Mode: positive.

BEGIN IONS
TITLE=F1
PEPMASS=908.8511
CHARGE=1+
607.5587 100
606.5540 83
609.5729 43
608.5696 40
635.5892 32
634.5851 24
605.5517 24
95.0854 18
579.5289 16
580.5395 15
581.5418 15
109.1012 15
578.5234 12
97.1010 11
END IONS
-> Ion formula probably C57H112NO6+. What was isolated is the M+2 isotope of that ion. Elutes at 72.5 min.

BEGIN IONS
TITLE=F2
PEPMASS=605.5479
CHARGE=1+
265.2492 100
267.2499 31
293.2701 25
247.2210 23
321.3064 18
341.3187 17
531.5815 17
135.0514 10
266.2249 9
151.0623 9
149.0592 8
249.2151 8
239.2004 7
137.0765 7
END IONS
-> Ion formula probably C39H73O4+. Some main peaks are unassigned, so the spectrum may be mixed. Elutes at 72.5 min.

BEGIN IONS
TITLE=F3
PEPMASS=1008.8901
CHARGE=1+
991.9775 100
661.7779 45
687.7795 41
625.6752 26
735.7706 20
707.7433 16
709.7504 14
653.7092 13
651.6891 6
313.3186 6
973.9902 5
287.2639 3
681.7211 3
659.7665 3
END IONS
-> Ion formula probably C65H118NO6+. A better scan would help confirm this. Elutes at 72.5 min.

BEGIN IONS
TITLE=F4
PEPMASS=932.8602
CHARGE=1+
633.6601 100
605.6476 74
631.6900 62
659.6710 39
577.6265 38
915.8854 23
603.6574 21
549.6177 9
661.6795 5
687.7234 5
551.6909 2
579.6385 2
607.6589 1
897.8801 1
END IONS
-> Ion formula C59H114NO6+; adduct and structure open. Elutes at 72.5 min.

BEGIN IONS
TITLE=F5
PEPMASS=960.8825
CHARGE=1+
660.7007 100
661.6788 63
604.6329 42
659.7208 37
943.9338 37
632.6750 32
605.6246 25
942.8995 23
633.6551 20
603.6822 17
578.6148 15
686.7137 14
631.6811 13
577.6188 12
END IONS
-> Ion formula probably C61H116NO6+. What was isolated is the M+2 isotope of that ion. Elutes at 72.6 min.

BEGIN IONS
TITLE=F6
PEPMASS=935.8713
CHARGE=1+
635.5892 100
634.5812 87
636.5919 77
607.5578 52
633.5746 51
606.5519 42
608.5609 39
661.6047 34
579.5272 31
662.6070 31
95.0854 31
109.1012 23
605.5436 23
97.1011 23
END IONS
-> By mass alone: 109.1012 C8H13+, 97.1011 C7H13+, 95.0854 C7H11+. Formula: undetermined. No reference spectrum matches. Elutes at 72.6 min.

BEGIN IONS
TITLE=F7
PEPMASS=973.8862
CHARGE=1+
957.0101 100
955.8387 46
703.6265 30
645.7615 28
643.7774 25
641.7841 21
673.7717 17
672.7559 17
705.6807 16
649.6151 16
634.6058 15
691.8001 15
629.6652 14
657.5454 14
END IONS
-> Ion formula probably C61H117N2O6+. Another ion of the same compound would help confirm this. Elutes at 72.6 min.

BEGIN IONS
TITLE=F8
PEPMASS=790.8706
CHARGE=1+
790.8743 100 C54H112NO+ (precursor)
534.5978 11 C37H76N+
535.6016 3
772.8649 3 C54H110N+ (loss of H2O)
773.8694 2
538.5930 1 C36H76NO+
562.6290 1 C39H80N+
520.5820 1 C36H74N+
506.5667 1 C35H72N+
END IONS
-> Tentatively N,N-dioctadecyloctadecan-1-amine oxide, CCCCCCCCCCCCCCCCCC[N+]([O-])(CCCCCCCCCCCCCCCCCC)CCCCCCCCCCCCCCCCCC or a related isomer (C54H111NO, [M+H]+). Elutes at 72.6 min.
Candidates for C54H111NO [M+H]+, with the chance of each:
N,N-dioctadecyloctadecan-1-amine oxide, CCCCCCCCCCCCCCCCCC[N+]([O-])(CCCCCCCCCCCCCCCCCC)CCCCCCCCCCCCCCCCCC, p=60%
none of these, p=40%

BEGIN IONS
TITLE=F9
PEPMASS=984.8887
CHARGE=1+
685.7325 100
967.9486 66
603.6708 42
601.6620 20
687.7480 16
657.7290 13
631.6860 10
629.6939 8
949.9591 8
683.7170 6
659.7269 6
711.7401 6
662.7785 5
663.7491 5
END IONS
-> Ion formula C63H118NO6+; adduct and structure open. A better scan would help confirm this. Elutes at 72.6 min.

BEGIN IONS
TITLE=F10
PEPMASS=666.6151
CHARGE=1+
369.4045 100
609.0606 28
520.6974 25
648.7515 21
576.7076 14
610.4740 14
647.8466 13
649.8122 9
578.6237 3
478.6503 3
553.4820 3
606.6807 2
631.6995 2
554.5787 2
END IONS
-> Ion formula probably C45H80NO2+. A better scan would help confirm this. Elutes at 72.6 min.

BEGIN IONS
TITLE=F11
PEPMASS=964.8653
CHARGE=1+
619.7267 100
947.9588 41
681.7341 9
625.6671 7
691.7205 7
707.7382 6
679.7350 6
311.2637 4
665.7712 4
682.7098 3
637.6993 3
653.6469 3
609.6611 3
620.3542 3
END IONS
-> Ion formula probably C63H114NO5+. A better scan would help confirm this. Elutes at 72.7 min.

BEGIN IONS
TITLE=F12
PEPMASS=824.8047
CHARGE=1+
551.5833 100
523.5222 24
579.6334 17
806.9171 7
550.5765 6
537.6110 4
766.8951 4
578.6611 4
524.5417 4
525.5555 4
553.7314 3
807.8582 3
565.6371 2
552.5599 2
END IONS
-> Ion formula probably C52H106NO5+. A better scan would help confirm this. Elutes at 72.7 min.

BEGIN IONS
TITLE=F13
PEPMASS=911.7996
627.6556 100 C43H83N2+
629.6780 37
655.6727 28
599.6248 22 C41H79N2+
605.6519 12
608.7057 11
607.7108 11
609.7095 10
601.6522 9
628.6579 8
580.6887 7
894.0366 6
610.7117 6
579.6820 5
END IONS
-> Ion formula probably C54H107N2O8+. Elutes at 72.7 min.

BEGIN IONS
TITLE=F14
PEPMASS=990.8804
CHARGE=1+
645.7264 100 C46H93+
973.9830 45
691.7289 12
708.7123 6
707.7626 5 C48H99O2+
651.6412 5 C46H83O+
623.6150 5 C44H79O+
706.7255 5 C50H92N+
649.6989 4
624.7342 4
973.0131 3
733.7264 3
684.8033 3
311.3025 3
END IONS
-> Ion formula probably C65H116NO5+. Elutes at 72.7 min.

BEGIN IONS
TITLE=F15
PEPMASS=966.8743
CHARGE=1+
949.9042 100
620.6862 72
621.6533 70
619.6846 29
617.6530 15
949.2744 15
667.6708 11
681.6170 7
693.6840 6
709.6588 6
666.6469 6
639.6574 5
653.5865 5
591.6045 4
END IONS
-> Ion formula probably C63H114NO5+. What was isolated is the M+2 isotope of that ion. Elutes at 72.7 min.

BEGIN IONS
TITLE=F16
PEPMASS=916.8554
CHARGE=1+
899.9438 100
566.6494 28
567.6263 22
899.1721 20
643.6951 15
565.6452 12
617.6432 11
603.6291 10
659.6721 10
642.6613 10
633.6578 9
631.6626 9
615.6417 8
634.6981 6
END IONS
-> Ion formula probably C59H112NO5+. What was isolated is the M+2 isotope of that ion. Elutes at 72.8 min.

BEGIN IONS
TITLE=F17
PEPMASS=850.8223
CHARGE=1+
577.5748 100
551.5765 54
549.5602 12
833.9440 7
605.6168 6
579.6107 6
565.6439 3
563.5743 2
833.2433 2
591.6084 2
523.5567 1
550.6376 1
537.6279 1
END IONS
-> Ion formula probably C54H108NO5+. A better scan would help confirm this. Elutes at 72.8 min.

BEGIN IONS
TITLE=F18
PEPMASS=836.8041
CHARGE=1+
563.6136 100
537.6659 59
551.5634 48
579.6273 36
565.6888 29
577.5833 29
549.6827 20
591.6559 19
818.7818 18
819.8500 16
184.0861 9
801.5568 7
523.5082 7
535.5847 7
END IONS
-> Ion formula probably C53H106NO5+. Elutes at 72.8 min.

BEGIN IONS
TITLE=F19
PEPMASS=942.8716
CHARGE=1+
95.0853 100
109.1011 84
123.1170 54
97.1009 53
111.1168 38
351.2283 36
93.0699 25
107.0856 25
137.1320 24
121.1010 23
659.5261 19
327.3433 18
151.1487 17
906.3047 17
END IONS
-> By mass alone: 151.1487 C11H19+, 137.1320 C10H17+, 123.1170 C9H15+, 121.1010 C9H13+, 111.1168 C8H15+, 109.1011 C8H13+, 107.0856 C8H11+, 97.1009 C7H13+, 95.0853 C7H11+, 93.0699 C7H9+. Formula: undetermined. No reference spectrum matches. Elutes at 72.8 min.

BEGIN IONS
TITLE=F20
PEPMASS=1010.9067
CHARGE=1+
993.9174 100
661.7110 27
627.6146 19
711.7249 16 C46H95O4+
709.7065 16 C46H93O4+
737.7202 14 C51H93O2+
687.7064 13
664.7318 12 C45H94NO+
665.7196 12 C45H93O2+
655.6583 10 C42H87O4+
975.9485 8
663.7565 5
633.6965 4
683.7554 4
END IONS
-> Ion formula probably C65H120NO6+. Likely class: Glycerolipids. Elutes at 72.9 min.

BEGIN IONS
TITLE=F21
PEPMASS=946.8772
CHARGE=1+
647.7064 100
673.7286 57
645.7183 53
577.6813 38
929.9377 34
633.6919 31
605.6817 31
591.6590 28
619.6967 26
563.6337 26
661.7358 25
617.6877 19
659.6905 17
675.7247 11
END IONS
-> Ion formula probably C60H116NO6+. Elutes at 72.9 min.

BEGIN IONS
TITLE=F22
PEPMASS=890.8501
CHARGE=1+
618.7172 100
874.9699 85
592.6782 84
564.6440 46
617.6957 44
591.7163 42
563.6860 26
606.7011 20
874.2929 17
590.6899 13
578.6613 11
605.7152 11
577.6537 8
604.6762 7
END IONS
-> Ion formula probably C57H112NO5+. Elutes at 72.9 min.

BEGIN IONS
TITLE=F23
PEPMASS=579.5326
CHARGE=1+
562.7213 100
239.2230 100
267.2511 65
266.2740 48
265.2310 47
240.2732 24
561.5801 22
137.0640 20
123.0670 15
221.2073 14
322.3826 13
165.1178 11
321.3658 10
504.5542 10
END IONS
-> Ion formula C37H71O4+; adduct and structure open. A better scan would help confirm this. Elutes at 72.9 min.

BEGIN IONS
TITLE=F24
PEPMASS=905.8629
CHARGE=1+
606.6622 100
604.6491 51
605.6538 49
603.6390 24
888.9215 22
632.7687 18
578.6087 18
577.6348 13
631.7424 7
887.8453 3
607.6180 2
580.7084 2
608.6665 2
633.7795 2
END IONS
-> Ion formula probably C57H113N2O5+. A better scan would help confirm this. Elutes at 72.9 min.

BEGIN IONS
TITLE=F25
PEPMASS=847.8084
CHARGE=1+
591.6469 100 C41H83O+
563.6257 49
579.6136 16
565.6493 11
619.6745 9 C43H87O+
537.5829 6
551.6064 3
577.6117 2
285.2757 2
605.6357 2
523.5471 1
535.6685 1
257.2626 1
END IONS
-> Ion formula probably C55H107O5+. Elutes at 73.0 min.

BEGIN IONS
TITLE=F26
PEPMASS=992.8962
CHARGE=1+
975.8943 100 C65H117NO4+•
645.6841 63
693.7363 19
664.8207 7
710.7283 6
651.7186 5
709.9462 4
653.7417 4
611.7180 3
936.9152 3
663.7960 3
735.8238 3
976.5826 3
623.6133 3
END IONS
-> Ion formula probably C65H118NO5+. Another ion of the same compound would help confirm this. Elutes at 73.0 min.

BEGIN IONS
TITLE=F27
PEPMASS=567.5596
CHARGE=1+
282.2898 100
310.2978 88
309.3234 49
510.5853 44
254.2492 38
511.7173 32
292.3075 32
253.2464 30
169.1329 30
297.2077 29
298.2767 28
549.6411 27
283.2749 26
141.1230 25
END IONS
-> Ion formula probably C39H71N2+. A better scan would help confirm this. Elutes at 73.0 min.

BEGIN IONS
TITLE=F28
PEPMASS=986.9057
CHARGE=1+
687.7383 100 C48H95O+
603.7024 56
969.9625 24
659.7392 13
631.7328 9
577.6756 7
713.7743 7
685.8533 6
605.6947 6 C43H89+
688.3704 3
575.6496 2
952.0694 2
715.7814 2
END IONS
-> Ion formula C63H120NO6+; adduct and structure open. A better scan would help confirm this. Elutes at 73.1 min.

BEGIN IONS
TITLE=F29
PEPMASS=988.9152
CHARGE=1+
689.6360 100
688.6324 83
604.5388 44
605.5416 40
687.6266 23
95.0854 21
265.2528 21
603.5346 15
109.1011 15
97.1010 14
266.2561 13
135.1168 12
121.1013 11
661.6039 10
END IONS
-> Ion formula probably C63H120NO6+. What was isolated is the M+2 isotope of that ion. Elutes at 73.1 min.

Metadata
Organism or sample type: Homo sapiens
Acquired on: LTQ Orbitrap Velos
This injection: method: lipidomics, positive mode; material: Calu-3 2B4 cells; time: 0 hours; treatment: MERS-CoV delta16 mutant infection
Project: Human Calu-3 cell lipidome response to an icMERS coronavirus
